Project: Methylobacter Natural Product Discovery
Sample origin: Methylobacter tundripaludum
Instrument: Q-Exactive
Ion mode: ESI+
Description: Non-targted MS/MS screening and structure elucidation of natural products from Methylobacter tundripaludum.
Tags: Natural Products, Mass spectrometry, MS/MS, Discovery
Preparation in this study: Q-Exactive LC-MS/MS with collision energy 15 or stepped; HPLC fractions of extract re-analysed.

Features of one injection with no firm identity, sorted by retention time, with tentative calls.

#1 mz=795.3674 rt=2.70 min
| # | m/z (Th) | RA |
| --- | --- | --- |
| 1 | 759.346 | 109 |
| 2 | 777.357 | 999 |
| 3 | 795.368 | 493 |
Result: Losses from the precursor: H2O to 777.357, 2 H2O to 759.346. No formula scored well. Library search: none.

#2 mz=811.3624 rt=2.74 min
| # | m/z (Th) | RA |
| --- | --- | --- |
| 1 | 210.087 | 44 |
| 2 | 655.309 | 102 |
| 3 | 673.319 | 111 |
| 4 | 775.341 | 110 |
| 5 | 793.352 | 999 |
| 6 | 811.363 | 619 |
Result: Losses from the precursor: H2O to 793.352, 2 H2O to 775.341. No formula scored well. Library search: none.

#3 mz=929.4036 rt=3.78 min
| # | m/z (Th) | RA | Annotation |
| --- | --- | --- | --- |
| 1 | 210.087 | 133 | C9H12N3O3+ |
| 2 | 534.244 | 33 |  |
| 3 | 720.324 | 49 |  |
| 4 | 791.361 | 236 |  |
| 5 | 893.383 | 141 | C46H53N8O11+ loss of 2 H2O |
| 6 | 911.394 | 999 | C46H55N8O12+ loss of H2O |
| 7 | 929.404 | 602 | C46H57N8O13+ (precursor) |
Result: Likely formula C46H56N8O13 ([M+H]+, ion C46H57N8O13+). A better scan would help confirm this.

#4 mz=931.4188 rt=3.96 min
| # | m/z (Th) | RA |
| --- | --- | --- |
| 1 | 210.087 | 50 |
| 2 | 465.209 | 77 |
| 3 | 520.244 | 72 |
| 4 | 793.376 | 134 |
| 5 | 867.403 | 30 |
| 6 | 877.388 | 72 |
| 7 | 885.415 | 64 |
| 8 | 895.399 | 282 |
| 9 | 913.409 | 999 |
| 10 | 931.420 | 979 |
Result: Losses from the precursor: H2O to 913.409, 2 H2O to 895.399. No formula scored well. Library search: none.

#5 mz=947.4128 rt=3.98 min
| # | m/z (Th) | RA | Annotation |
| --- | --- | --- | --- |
| 1 | 210.087 | 133 | C9H12N3O3+ |
| 2 | 791.360 | 52 |  |
| 3 | 809.371 | 341 |  |
| 4 | 883.400 | 25 |  |
| 5 | 893.383 | 25 |  |
| 6 | 901.409 | 58 | C45H57N8O12+ loss of CH2O2 |
| 7 | 911.393 | 158 | C46H55N8O12+ loss of 2 H2O |
| 8 | 919.419 | 34 | C45H59N8O13+ loss of CO |
| 9 | 929.404 | 720 | C46H57N8O13+ loss of H2O |
| 10 | 947.414 | 999 | C46H59N8O14+ (precursor) |
Result: Likely formula C46H58N8O14 ([M+H]+, ion C46H59N8O14+).

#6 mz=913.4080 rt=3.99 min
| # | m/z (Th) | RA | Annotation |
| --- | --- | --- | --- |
| 1 | 240.077 | 29 |  |
| 2 | 763.341 | 42 |  |
| 3 | 775.366 | 40 |  |
| 4 | 859.376 | 26 |  |
| 5 | 877.388 | 196 | C46H53N8O10+ loss of 2 H2O |
| 6 | 895.398 | 838 | C46H55N8O11+ loss of H2O |
| 7 | 913.409 | 999 | C46H57N8O12+ (precursor) |
Result: Likely formula C46H56N8O12 ([M+H]+, ion C46H57N8O12+). A better scan would help confirm this.

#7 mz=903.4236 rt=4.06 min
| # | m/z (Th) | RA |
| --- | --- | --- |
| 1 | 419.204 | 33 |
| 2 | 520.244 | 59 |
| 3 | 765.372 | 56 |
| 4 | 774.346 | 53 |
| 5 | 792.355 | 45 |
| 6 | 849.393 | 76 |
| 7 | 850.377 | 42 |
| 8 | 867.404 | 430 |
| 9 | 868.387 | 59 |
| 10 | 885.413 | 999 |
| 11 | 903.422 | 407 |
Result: Losses from the precursor: H2O to 885.413, 2 H2O to 867.404. No formula scored well. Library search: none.

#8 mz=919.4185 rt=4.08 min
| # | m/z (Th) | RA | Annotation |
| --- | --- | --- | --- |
| 1 | 210.087 | 72 | C9H12N3O3+ |
| 2 | 763.366 | 93 |  |
| 3 | 781.376 | 115 |  |
| 4 | 808.351 | 56 | C39H50N7O12+ loss of C6H9NO |
| 5 | 883.398 | 264 | C45H55N8O11+ loss of 2 H2O |
| 6 | 884.382 | 68 | C45H54N7O12+ loss of H2O + NH3 |
| 7 | 901.409 | 999 | C45H57N8O12+ loss of H2O |
| 8 | 919.419 | 389 | C45H59N8O13+ (precursor) |
Result: Best ion formula, uncertain: C45H59N8O13+. Another ion of the same compound would help confirm this.

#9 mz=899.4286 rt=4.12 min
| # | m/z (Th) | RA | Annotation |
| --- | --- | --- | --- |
| 1 | 433.219 | 90 |  |
| 2 | 520.244 | 134 |  |
| 3 | 761.387 | 63 |  |
| 4 | 863.409 | 178 | C46H55N8O9+ loss of 2 H2O |
| 5 | 881.419 | 999 | C46H57N8O10+ loss of H2O |
| 6 | 899.430 | 914 | C46H59N8O11+ (precursor) |
Result: Best ion formula, uncertain: C46H59N8O11+.

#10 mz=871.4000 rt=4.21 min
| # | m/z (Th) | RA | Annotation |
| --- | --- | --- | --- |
| 1 | 210.087 | 302 | C9H12N3O3+ |
| 2 | 258.123 | 36 |  |
| 3 | 389.193 | 78 |  |
| 4 | 396.167 | 36 |  |
| 5 | 518.228 | 106 |  |
| 6 | 719.316 | 30 |  |
| 7 | 733.356 | 955 |  |
| 8 | 737.324 | 39 | C35H45N8O10+ loss of C9H10O |
| 9 | 835.377 | 116 | C44H51N8O9+ loss of 2 H2O |
| 10 | 853.388 | 803 | C44H53N8O10+ loss of H2O |
| 11 | 871.398 | 999 | C44H55N8O11+ (precursor) |
Result: Likely formula C44H54N8O11 ([M+H]+, ion C44H55N8O11+).

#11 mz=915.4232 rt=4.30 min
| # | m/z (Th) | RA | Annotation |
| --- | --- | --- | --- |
| 1 | 210.087 | 132 | C9H12N3O3+ |
| 2 | 777.382 | 310 |  |
| 3 | 861.388 | 39 |  |
| 4 | 879.399 | 138 | C46H55N8O10+ loss of 2 H2O |
| 5 | 897.414 | 840 | C46H57N8O11+ loss of H2O |
| 6 | 906.418 | 26 |  |
| 7 | 915.424 | 999 | C46H59N8O12+ (precursor) |
Result: Likely formula C46H58N8O12 ([M+H]+, ion C46H59N8O12+).
Ranked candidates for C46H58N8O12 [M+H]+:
- 15% CC(C=Cc1ccccc1)=CC=CC(C)C(O)C(O)C1NC(=O)CC(O)CNC(=O)CNC(=O)C(Cc2c[nH]c3ccccc23)NC(=O)CN(C)C(=O)CC2(O)NC(=O)CC2NC(=O)C1O
- 85% not listed

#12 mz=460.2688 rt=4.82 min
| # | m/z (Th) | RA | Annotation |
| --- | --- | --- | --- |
| 1 | 119.085 | 999 | C9H11+ |
| 2 | 135.080 | 130 | C9H11O+ |
| 3 | 281.138 | 142 | C15H21O5+ loss of C11H17NO |
| 4 | 295.117 | 40 | C15H19O6+ loss of C11H19N |
| 5 | 415.211 | 683 | C24H31O6+ loss of C2H7N |
| 6 | 460.269 | 196 | C26H38NO6+ (precursor) |
Result: Best ion formula, uncertain: C26H38NO6+.

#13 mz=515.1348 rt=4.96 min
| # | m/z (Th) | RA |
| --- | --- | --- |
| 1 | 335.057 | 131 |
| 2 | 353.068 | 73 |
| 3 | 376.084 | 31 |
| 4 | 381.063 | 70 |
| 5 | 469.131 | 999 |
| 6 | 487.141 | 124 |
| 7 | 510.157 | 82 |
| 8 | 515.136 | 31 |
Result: Losses from the precursor: CO to 487.141, CH2O2 to 469.131. Formula candidates: C24H28NaO9S+ 0.08. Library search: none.

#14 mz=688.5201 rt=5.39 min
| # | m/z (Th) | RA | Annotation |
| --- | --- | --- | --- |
| 1 | 89.060 | 170 | C4H9O2+ |
| 2 | 133.086 | 354 | C6H13O3+ |
| 3 | 177.112 | 210 | C8H17O4+ |
| 4 | 221.138 | 62 | C10H21O5+ |
| 5 | 283.175 | 43 | C12H27O7+ |
| 6 | 327.201 | 30 |  |
| 7 | 415.254 | 31 |  |
| 8 | 459.280 | 46 | C20H43O11+ |
| 9 | 503.306 | 999 | C22H47O12+ loss of C12H27N |
| 10 | 671.494 | 62 | C34H71O12+ loss of NH3 |
| 11 | 688.521 | 936 | C34H74NO12+ (precursor) |
Result: Likely formula C34H70O12 ([M+NH4]+, ion C34H74NO12+). Likely class: Organooxygen compounds.
Ranked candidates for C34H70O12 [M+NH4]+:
- 36% CCCCCCCCCCCCOCCOCCOCCOCCOCCOCCOCCOCCOCCOCCOCCO
- 4% CCCCCCCCCCC(C)OCCOCCOCCOCCOCCOCCOCCOCCOCCOCCOCCO (in silico)
- 60% not listed

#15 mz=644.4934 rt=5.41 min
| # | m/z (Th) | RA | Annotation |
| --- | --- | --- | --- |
| 1 | 89.059 | 40 |  |
| 2 | 89.060 | 125 | C4H9O2+ |
| 3 | 133.087 | 300 | C6H13O3+ |
| 4 | 177.113 | 197 | C8H17O4+ |
| 5 | 221.138 | 65 | C10H21O5+ |
| 6 | 265.164 | 36 |  |
| 7 | 283.175 | 36 |  |
| 8 | 301.273 | 33 |  |
| 9 | 371.227 | 39 |  |
| 10 | 415.254 | 56 | C18H39O10+ |
| 11 | 459.280 | 999 | C20H43O11+ loss of C12H27N |
| 12 | 627.468 | 233 | C32H67O11+ loss of NH3 |
| 13 | 644.493 | 873 | C32H70NO11+ (precursor) |
Result: [M+NH4]+ of C32H66O11; a weak lead is CCCCCCCCCCCCOCCOCCOCCOCCOCCOCCOCCOCCOCCOCCO or something close to it. Likely class: Organooxygen compounds.
Ranked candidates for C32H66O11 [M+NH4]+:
- 51% CCCCCCCCCCCCOCCOCCOCCOCCOCCOCCOCCOCCOCCOCCO
- 49% not listed

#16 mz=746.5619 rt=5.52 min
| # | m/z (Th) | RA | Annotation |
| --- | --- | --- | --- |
| 1 | 87.044 | 32 | C4H7O2+ |
| 2 | 89.060 | 170 | C4H9O2+ |
| 3 | 133.086 | 323 | C6H13O3+ |
| 4 | 177.112 | 218 | C8H17O4+ |
| 5 | 221.138 | 79 | C10H21O5+ |
| 6 | 283.174 | 39 | C12H27O7+ |
| 7 | 309.190 | 27 | C14H29O7+ |
| 8 | 315.289 | 27 | C19H39O3+ |
| 9 | 327.201 | 36 | C14H31O8+ |
| 10 | 353.217 | 26 | C16H33O8+ |
| 11 | 415.254 | 21 |  |
| 12 | 459.281 | 31 | C20H43O11+ |
| 13 | 503.306 | 38 | C22H47O12+ |
| 14 | 547.332 | 649 | C24H51O13+ loss of C13H29N |
| 15 | 729.536 | 122 | C37H77O13+ loss of NH3 |
| 16 | 746.562 | 999 | C37H80NO13+ (precursor) |
Result: Likely formula C37H76O13 ([M+NH4]+, ion C37H80NO13+). Likely class: Organooxygen compounds.
Ranked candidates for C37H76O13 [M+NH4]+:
- 9% CCCCCCCCCCCCCOCCOCCOCCOCCOCCOCCOCCOCCOCCOCCOCCOCCO
- 6% CCCCCCCCCCCC(C)OCCOCCOCCOCCOCCOCCOCCOCCOCCOCCOCCOCCO (in silico)
- 85% not listed

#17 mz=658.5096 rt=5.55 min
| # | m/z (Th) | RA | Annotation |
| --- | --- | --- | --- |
| 1 | 89.060 | 214 | C4H9O2+ |
| 2 | 117.091 | 42 | C6H13O2+ |
| 3 | 133.086 | 325 | C6H13O3+ |
| 4 | 177.112 | 189 | C8H17O4+ |
| 5 | 221.138 | 70 | C10H21O5+ |
| 6 | 265.164 | 40 | C12H25O6+ |
| 7 | 271.263 | 104 | C17H35O2+ |
| 8 | 283.174 | 33 | C12H27O7+ |
| 9 | 290.206 | 34 |  |
| 10 | 309.190 | 29 | C14H29O7+ |
| 11 | 315.289 | 68 | C19H39O3+ |
| 12 | 327.201 | 24 | C14H31O8+ |
| 13 | 353.217 | 31 | C16H33O8+ |
| 14 | 459.280 | 366 | C20H43O11+ loss of C13H29N |
| 15 | 490.250 | 21 |  |
| 16 | 597.458 | 26 | C31H65O10+ loss of C2H7NO |
| 17 | 641.484 | 530 | C33H69O11+ loss of NH3 |
| 18 | 658.510 | 999 | C33H72NO11+ (precursor) |
Result: Likely formula C33H68O11 ([M+NH4]+, ion C33H72NO11+). Likely class: Organooxygen compounds.
Ranked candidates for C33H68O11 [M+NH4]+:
- 26% C13-Alcohol-10-ethoxylate, CCCCCCCCCCCCCOCCOCCOCCOCCOCCOCCOCCOCCOCCOCCO
- 9% CC(C)CCCCCCCCCCOCCOCCOCCOCCOCCOCCOCCOCCOCCOCCO
- 65% not listed

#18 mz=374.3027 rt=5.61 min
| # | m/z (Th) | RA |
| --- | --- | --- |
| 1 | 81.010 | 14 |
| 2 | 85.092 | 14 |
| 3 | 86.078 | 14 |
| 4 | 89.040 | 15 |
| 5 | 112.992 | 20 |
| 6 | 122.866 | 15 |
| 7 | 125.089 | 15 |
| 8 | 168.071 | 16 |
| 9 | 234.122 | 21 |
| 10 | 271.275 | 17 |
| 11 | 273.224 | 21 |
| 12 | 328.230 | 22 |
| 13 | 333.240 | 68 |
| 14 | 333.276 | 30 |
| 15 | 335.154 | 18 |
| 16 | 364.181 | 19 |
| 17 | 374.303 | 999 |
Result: Ion formula C22H41NNaO2+; adduct and structure open. Another ion of the same compound would help confirm this.

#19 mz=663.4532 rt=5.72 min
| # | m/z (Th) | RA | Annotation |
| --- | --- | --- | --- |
| 1 | 495.265 | 86 | C30H40O4P+ loss of C12H24 |
| 2 | 551.328 | 383 | C34H48O4P+ loss of C8H16 |
| 3 | 607.391 | 999 | C38H56O4P+ loss of C4H8 |
| 4 | 663.454 | 945 | C42H64O4P+ (precursor) |
Result: Likely Tris(2,4-di-tert-butylphenyl)phosphate, CC(C)(C)c1ccc(OP(=O)(Oc2ccc(C(C)(C)C)cc2C(C)(C)C)Oc2ccc(C(C)(C)C)cc2C(C)(C)C)c(C(C)(C)C)c1 or a close isomer (C42H63O4P, [M+H]+). Likely class: Organic phosphoric acids and derivatives.
Ranked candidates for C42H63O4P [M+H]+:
- 44% Tris(2,4-di-tert-butylphenyl)phosphate, CC(C)(C)c1ccc(OP(=O)(Oc2ccc(C(C)(C)C)cc2C(C)(C)C)Oc2ccc(C(C)(C)C)cc2C(C)(C)C)c(C(C)(C)C)c1
- 56% not listed

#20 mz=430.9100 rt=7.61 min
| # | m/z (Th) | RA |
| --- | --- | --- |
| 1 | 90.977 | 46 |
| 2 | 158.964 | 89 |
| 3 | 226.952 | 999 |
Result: Likely inorganic or metal-containing ion.

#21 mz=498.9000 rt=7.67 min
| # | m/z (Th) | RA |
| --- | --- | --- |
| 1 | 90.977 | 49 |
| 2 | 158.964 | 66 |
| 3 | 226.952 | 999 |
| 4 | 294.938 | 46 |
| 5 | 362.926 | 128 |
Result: Likely inorganic or metal-containing ion.

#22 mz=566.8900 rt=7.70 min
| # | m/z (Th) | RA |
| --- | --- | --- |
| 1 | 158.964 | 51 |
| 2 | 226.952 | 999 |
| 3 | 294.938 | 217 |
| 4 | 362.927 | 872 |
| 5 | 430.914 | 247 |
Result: Likely inorganic or metal-containing ion.

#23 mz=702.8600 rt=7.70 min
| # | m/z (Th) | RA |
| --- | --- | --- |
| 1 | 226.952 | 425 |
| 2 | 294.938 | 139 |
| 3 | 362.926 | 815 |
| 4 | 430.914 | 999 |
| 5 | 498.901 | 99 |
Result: Likely salt cluster ion: C10H10O20Na11+.

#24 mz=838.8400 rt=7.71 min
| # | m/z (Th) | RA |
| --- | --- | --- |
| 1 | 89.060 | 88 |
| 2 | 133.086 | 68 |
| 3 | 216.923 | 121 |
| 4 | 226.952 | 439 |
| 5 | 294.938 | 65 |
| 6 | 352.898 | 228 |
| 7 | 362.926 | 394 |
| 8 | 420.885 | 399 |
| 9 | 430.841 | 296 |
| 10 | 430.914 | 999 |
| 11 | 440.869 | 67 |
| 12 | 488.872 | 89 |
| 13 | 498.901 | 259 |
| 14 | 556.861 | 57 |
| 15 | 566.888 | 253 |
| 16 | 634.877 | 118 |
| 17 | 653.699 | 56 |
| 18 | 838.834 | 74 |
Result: Likely salt cluster ion: C12H8O20F6Na11+. A better scan would help confirm this.

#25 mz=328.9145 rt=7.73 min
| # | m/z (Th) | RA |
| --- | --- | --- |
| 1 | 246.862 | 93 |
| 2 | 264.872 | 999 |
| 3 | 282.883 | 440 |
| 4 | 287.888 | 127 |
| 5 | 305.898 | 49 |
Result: Likely inorganic or metal-containing ion.
